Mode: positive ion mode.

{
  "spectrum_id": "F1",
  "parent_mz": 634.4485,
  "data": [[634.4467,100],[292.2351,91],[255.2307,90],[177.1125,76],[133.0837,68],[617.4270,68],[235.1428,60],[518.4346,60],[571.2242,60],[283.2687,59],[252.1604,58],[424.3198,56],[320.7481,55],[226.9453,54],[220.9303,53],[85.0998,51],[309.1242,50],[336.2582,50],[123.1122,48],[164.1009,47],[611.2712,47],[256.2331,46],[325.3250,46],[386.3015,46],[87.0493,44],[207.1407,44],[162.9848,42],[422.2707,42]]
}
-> Ion formula probably C33H64NO10+. This scan alone may not settle the call. Some main peaks are unassigned, so the spectrum may be mixed. RT = 6.6 min

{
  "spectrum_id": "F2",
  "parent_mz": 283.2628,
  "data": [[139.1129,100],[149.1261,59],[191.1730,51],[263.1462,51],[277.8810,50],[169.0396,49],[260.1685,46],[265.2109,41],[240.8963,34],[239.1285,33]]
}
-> Ion formula probably C18H35O2+. This scan alone may not settle the call. Some main peaks are unassigned, so the spectrum may be mixed. RT = 6.6 min

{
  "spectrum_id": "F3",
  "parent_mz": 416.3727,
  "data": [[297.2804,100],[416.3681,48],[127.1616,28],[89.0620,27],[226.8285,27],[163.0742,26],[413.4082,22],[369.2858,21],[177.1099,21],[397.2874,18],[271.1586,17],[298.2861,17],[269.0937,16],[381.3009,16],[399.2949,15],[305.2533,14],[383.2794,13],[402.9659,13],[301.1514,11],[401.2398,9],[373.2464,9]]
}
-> Ion formula probably C24H50NO4+. This scan alone may not settle the call. Some main peaks are unassigned, so the spectrum may be mixed. RT = 6.6 min

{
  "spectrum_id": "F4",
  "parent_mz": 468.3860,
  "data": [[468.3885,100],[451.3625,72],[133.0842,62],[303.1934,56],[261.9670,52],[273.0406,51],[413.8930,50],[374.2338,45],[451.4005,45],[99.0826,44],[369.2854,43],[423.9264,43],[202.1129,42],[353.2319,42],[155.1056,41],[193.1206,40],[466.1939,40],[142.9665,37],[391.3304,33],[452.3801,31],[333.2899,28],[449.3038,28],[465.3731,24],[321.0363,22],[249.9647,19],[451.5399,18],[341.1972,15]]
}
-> Ion formula probably C24H54NO7+. This scan alone may not settle the call. Some main peaks are unassigned, so the spectrum may be mixed. RT = 6.6 min

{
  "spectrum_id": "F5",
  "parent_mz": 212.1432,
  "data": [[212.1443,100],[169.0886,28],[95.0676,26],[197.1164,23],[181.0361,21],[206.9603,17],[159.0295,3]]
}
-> Ion formula C15H18N+; adduct and structure open. This scan alone may not settle the call. RT = 6.6 min

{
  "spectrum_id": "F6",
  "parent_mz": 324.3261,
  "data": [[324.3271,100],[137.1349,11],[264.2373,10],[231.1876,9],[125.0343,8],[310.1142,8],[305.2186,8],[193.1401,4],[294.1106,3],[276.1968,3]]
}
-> Ion formula probably C21H42NO+. Another ion of the same compound would help confirm this. RT = 6.6 min

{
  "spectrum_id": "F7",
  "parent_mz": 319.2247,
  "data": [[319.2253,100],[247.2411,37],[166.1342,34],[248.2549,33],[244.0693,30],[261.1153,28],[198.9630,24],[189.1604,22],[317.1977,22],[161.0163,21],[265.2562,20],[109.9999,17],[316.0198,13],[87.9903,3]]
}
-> Ion formula C18H32NaO3+; adduct and structure open. Another ion of the same compound would help confirm this. RT = 6.6 min

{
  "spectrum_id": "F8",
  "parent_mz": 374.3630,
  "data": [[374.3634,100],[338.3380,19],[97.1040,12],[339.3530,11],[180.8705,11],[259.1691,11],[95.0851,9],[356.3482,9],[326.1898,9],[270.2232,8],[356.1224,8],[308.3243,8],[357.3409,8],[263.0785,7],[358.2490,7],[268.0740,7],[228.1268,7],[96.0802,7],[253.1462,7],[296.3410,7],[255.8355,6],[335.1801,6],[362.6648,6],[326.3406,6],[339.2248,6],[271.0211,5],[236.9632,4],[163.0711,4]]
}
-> Ion formula probably C22H48NO3+. RT = 6.6 min

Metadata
Species: Homo sapiens
MS platform: maXis
Sample metadata: clinical group: healthy; method: C18 positive ESI, maXis Q-TOF; material: skin swab, Foot; treatment: common beauty products applied; time: week 5.5
Dataset: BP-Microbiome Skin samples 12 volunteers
